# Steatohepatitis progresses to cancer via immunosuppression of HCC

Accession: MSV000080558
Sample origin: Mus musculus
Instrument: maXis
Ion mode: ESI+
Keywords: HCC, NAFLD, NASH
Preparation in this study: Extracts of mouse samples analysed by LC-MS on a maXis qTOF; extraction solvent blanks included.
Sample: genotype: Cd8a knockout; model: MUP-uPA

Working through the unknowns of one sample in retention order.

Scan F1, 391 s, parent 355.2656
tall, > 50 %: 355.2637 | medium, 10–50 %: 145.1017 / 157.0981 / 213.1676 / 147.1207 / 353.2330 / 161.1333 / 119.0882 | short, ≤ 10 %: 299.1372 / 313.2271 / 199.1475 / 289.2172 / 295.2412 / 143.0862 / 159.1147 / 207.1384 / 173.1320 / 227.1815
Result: Best ion formula, uncertain: C24H35O2+.

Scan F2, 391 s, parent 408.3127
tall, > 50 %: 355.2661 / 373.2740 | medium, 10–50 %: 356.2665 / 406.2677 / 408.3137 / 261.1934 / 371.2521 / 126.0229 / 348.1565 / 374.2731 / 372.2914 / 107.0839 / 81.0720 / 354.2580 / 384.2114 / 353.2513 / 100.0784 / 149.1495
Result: Composition C24H42NO4+; not identified further.

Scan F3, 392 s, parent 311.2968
tall, > 50 %: 311.2922 / 265.2538 [C18H33O+] | medium, 10–50 %: 111.0821 [C7H11O+] / 264.2435 / 247.2459 [C18H31+] / 95.0864 [C7H11+] / 81.0693 [C6H9+] / 125.0959 [C8H13O+] / 121.1016 [C9H13+] / 163.1506 [C12H19+] / 153.1293 [C10H17O+] / 83.0851 [C6H11+] / 109.1014 [C8H13+] / 246.2233 / 97.0627 / 263.2425 / 137.1214 / 191.1782
Result: Ion C20H39O2+, likely [M+H]+ of C20H38O2; structure open.

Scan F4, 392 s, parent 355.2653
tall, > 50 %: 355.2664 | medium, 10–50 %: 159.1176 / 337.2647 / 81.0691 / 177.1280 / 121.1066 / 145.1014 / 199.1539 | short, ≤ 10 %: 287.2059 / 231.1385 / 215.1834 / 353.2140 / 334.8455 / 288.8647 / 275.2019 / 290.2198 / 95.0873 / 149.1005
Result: Best ion formula, uncertain: C24H35O2+.

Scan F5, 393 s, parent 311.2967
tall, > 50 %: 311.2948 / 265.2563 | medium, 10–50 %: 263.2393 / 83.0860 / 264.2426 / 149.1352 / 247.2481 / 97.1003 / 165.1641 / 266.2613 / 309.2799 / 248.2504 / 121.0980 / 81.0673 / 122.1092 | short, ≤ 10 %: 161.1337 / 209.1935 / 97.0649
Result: Ion C20H39O2+, likely [M+H]+ of C20H38O2; structure open.

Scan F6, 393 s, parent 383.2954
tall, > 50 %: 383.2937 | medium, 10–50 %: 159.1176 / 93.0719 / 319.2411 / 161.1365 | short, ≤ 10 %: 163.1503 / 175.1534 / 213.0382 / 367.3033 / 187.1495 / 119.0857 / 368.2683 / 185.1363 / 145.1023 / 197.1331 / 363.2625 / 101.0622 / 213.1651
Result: Best ion formula, uncertain: C26H39O2+.

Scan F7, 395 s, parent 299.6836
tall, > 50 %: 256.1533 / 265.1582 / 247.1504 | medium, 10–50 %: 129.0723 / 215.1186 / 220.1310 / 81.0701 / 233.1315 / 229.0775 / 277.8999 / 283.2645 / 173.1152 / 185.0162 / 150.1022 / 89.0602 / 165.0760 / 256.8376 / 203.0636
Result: Low-mass fragments fit 89.0602 C4H9O2+.

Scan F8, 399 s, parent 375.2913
tall, > 50 %: 357.2805 [C24H37O2+] | medium, 10–50 %: 355.2627 / 373.2710 / 358.2812 / 119.0870 [C9H11+] / 133.1032 [C10H13+] / 356.2703 | short, ≤ 10 %: 275.2053 [C18H27O2+] / 309.2615 [C23H33+] / 193.1185 / 301.2198 [C20H29O2+] / 149.0983 [C10H13O+] / 125.0960 [C8H13O+] / 313.2176 [C21H29O2+] / 245.1546 [C16H21O2+] / 337.2584 / 247.1690 [C16H23O2+] / 195.1365
Result: Best ion formula, uncertain: C24H39O3+. Class: Steroids and steroid derivatives.

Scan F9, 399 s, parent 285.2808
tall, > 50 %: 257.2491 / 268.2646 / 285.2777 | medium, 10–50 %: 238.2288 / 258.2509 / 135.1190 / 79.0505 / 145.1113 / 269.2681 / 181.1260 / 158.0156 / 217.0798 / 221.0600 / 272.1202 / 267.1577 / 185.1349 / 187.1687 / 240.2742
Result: Tentatively ethyl hexadecanoate, CCCCCCCCCCCCCCCC(=O)OCC or a related isomer (C18H36O2, [M+H]+). Much of the strong signal is not assigned to this ion.

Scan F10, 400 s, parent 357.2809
tall, > 50 %: 357.2801 [C24H37O2+ precursor] | medium, 10–50 %: 355.2654 / 135.1172 [C10H15+] / 119.0837 | short, ≤ 10 %: 161.1331 [C12H17+] / 215.1815 [C16H23+] / 203.1817 [C15H23+] / 193.1251 [C12H17O2+] / 149.1300 / 339.2676 [C24H35O+] / 121.0995 / 175.1488 [C13H19+] / 275.2025 [C18H27O2+] / 163.1183 / 195.1406 [C12H19O2+] / 145.1022 [C11H13+] / 243.2133 [C18H27+] / 85.0658 [C5H9O+]
Result: Best ion formula, uncertain: C24H37O2+.

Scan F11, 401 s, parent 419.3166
tall, > 50 %: 383.2942 [C26H39O2+] / 401.3055 [C26H41O3+] | medium, 10–50 %: 337.2538 [C24H33O+] / 384.2907 / 358.2774 / 161.1384 / 419.3171 [C26H43O4+ precursor] / 355.2602 / 159.1198 / 147.1184 [C11H15+] / 275.2030 [C18H27O2+] / 371.2936 [C25H39O2+] / 356.2673 / 402.3247 / 399.3253 / 320.2451 / 149.1372 / 227.1828 [C17H23+]
Result: Best ion formula, uncertain: C26H43O4+. Class: Steroids and steroid derivatives.

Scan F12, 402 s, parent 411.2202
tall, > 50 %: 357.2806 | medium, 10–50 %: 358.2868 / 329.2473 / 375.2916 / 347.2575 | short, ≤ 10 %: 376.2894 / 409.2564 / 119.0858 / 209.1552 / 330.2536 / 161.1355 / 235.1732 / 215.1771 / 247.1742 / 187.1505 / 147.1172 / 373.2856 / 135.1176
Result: Best ion formula, uncertain: C20H36NaO5S+. This scan alone may not settle the call. Much of the strong signal is not assigned to this ion.

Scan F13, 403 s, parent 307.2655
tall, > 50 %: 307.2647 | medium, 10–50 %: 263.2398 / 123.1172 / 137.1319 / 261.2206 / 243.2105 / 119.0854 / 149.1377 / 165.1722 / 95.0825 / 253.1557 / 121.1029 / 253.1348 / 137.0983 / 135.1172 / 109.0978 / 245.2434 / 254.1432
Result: A weak lead: FA 18:3 ethyl ester, C20H34O2, [M+H]+.

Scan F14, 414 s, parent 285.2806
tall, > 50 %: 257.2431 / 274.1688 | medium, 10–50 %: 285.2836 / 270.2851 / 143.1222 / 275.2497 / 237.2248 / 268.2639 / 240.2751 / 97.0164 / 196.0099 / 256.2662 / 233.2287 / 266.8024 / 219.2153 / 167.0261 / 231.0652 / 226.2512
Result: Best ion formula, uncertain: C18H37O2+. Much of the strong signal is not assigned to this ion.

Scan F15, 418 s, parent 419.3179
tall, > 50 %: 401.3055 [C26H41O3+] / 419.3164 [C26H43O4+ precursor] / 383.2977 [C26H39O2+] | medium, 10–50 %: 134.0296 / 384.2977 / 159.1142 / 133.1040 / 337.2590 / 147.1179 [C11H15+] / 355.2635 [C24H35O2+] / 402.3155 / 173.1359 / 199.1495 [C15H19+] / 119.0857 [C9H11+] / 177.1319 | short, ≤ 10 %: 161.1344 [C12H17+] / 358.2831 / 229.1610 [C16H21O+]
Result: Ion C26H43O4+, likely [M+H]+ of C26H42O4; structure open. Class: Steroids and steroid derivatives.

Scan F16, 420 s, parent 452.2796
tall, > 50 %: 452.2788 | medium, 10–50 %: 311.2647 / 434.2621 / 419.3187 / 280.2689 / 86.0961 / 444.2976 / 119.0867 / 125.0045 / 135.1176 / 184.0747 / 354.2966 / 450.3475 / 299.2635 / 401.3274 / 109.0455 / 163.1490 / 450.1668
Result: Composition C21H43NO7P+; not identified further. This scan alone may not settle the call.

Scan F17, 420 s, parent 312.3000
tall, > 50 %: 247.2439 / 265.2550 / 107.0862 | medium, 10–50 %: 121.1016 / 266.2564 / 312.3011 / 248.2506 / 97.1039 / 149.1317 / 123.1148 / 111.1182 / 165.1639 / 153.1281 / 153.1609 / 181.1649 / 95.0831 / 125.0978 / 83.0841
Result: Low-mass fragments fit 111.1182 C8H15+, 83.0841 C6H11+. Candidate ion formulas, none certain: C18H38N3O+, score 0.10.

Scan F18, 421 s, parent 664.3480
tall, > 50 %: 664.3444 [C31H55NO12P+ precursor] / 337.2765 [C21H37O3+] | medium, 10–50 %: 361.2759 [C23H37O3+] / 188.0943 [C8H14NO4+] / 152.0720 [C8H10NO2+] / 580.2988 / 646.3428 [C31H53NO11P+] / 170.0831 [C8H12NO3+] / 220.0380 / 122.0613 [C7H8NO+] / 647.3379 / 140.0738 / 339.2840 | short, ≤ 10 %: 206.1055 [C8H16NO5+] / 121.1014 [C9H13+] / 628.3286 [C31H51NO10P+] / 159.1194 [C12H15+] / 362.2771
Result: Best ion formula, uncertain: C31H55NO12P+.
Chance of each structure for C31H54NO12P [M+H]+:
- CCCCCC=CCC=CCC=CCC=CCCCC(=O)OCC(O)COP(=O)(O)OCCNCC1(O)OCC(O)C(O)C1O (in silico), p=0.07
- CCCCCC=CCC=CCC=CCC=CCCCC(=O)OC(CO)COP(=O)(O)OCCNCC1(O)OCC(O)C(O)C1O (in silico), p=0.05
- other, p=0.88

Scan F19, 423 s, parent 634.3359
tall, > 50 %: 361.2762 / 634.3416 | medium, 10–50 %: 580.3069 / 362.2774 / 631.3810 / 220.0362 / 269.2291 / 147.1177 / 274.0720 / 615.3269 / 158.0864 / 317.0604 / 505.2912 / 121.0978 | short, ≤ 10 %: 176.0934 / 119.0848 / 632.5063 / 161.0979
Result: Mass differences fit 3 H2O to 580.3069, C5H7NO3 to 505.2912.

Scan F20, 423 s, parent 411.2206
tall, > 50 %: 329.2471 [C20H34NaO2+] | medium, 10–50 %: 409.3431 / 361.2057 / 343.2030 / 330.2542 / 347.2626 / 138.0261 / 121.1027 [C9H13+] / 358.2836 / 331.2583 / 347.2072 [C19H32NaO2S+] / 95.0827 / 307.2578 | short, ≤ 10 %: 187.1549 / 304.2159 / 344.1991 / 305.2578 / 375.7798
Result: Ion C20H36NaO5S+, likely [M+Na]+ of C20H36O5S; structure open. Class: Fatty Acyls. This scan alone may not settle the call.

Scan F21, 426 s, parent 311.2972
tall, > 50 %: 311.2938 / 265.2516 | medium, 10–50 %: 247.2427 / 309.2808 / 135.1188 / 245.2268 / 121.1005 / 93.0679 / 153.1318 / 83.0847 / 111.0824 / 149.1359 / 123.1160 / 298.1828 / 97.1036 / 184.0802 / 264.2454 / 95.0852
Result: Best ion formula, uncertain: C20H39O2+. May be an in-source fragment.

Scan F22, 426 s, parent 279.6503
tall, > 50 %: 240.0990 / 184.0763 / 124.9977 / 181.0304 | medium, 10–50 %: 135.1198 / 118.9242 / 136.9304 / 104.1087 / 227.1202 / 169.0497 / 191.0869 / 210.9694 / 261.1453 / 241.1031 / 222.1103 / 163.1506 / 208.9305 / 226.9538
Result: No annotation.

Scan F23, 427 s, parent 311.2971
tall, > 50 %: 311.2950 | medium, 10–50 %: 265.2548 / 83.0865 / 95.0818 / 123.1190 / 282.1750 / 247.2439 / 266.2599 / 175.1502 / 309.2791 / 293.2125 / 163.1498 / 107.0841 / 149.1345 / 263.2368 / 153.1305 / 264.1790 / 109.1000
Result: Best ion formula, uncertain: C20H39O2+. May be an in-source fragment.

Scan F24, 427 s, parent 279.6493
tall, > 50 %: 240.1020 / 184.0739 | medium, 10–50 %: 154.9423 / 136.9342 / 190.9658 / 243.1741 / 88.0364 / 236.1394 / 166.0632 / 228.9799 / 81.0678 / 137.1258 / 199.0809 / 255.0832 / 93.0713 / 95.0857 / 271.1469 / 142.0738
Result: Not annotated.

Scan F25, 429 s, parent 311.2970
tall, > 50 %: 311.2954 [C20H39O2+ precursor] / 247.2456 [C18H31+] | medium, 10–50 %: 265.2517 [C18H33O+] / 135.1161 [C10H15+] / 149.1330 [C11H17+] / 266.2610 / 263.2413 [C18H31O+] / 309.2817 / 121.1019 [C9H13+] / 97.1013 [C7H13+] / 165.1634 [C12H21+] / 245.2287 [C18H29+] / 167.1518 / 264.2421 / 177.1662 / 123.1177 [C9H15+] / 102.9563 / 181.1599 [C12H21O+]
Result: Best ion formula, uncertain: C20H39O2+. May be an in-source fragment.
